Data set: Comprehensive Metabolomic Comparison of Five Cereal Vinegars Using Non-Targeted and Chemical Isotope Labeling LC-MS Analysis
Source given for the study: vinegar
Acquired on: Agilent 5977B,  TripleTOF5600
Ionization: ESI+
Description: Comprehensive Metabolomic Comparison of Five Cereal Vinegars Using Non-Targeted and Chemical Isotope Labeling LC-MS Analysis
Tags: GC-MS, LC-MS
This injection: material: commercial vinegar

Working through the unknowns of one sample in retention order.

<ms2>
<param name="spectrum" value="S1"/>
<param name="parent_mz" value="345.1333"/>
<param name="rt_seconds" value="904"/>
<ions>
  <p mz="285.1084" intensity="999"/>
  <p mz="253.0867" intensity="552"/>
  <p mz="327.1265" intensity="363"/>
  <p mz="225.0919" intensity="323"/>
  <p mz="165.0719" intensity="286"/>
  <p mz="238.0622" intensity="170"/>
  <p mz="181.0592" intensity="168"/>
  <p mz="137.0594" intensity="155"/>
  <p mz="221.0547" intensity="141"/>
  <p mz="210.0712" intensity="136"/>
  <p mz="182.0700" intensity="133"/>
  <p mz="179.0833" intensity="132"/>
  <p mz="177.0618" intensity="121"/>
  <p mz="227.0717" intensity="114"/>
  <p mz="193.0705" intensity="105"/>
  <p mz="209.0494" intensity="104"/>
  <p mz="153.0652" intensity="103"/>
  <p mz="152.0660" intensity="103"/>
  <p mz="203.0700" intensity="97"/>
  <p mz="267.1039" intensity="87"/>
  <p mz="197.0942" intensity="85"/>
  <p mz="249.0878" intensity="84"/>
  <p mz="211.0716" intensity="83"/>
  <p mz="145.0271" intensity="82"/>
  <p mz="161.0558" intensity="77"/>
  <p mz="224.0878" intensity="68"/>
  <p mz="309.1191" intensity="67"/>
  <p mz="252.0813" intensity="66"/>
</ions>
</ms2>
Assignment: Composition C19H21O6+; not identified further. A better scan would help confirm this. Some main peaks are unassigned, so the spectrum may be mixed.

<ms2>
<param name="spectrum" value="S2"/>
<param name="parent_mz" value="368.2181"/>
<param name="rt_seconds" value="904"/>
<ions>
  <p mz="181.0971" intensity="999" ann="C9H13N2O2+"/>
  <p mz="70.0674" intensity="956"/>
  <p mz="160.1321" intensity="604"/>
  <p mz="209.0931" intensity="598" ann="C10H13N2O3+"/>
  <p mz="86.0973" intensity="499" ann="C5H12N+"/>
  <p mz="368.2141" intensity="319"/>
  <p mz="84.0465" intensity="230"/>
  <p mz="257.1880" intensity="118" ann="C13H25N2O3+"/>
  <p mz="276.1649" intensity="96"/>
  <p mz="207.0993" intensity="55" ann="C7H15N2O5+"/>
  <p mz="350.1696" intensity="26"/>
  <p mz="312.0863" intensity="25"/>
  <p mz="69.0725" intensity="23"/>
  <p mz="56.0514" intensity="21"/>
  <p mz="209.1271" intensity="21"/>
  <p mz="350.1992" intensity="20"/>
  <p mz="165.0971" intensity="18"/>
  <p mz="280.1427" intensity="18"/>
  <p mz="153.0992" intensity="17"/>
  <p mz="136.0842" intensity="16"/>
  <p mz="185.0569" intensity="15"/>
  <p mz="350.1359" intensity="13"/>
  <p mz="350.2151" intensity="13"/>
  <p mz="124.1152" intensity="12"/>
  <p mz="68.0553" intensity="12"/>
  <p mz="96.0788" intensity="11"/>
</ions>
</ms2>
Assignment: Likely formula C18H29N3O5 ([M+H]+, ion C18H30N3O5+). Estimated probability 0.74.

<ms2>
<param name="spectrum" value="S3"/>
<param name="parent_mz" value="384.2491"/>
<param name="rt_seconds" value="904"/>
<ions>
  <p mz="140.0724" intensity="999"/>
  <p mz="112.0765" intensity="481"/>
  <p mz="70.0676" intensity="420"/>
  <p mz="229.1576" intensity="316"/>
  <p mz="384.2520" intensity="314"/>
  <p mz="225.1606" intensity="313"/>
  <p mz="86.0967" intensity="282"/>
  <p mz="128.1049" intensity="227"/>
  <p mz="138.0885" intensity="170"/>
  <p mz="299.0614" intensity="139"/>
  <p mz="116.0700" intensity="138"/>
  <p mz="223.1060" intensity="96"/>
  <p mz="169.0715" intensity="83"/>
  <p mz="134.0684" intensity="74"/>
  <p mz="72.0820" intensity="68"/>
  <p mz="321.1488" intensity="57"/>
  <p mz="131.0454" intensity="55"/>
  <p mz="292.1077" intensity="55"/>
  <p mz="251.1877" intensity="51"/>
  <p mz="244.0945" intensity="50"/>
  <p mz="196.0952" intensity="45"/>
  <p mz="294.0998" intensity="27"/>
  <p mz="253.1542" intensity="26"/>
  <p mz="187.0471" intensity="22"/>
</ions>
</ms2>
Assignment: Composition C19H34N3O5+; not identified further. A better scan would help confirm this.
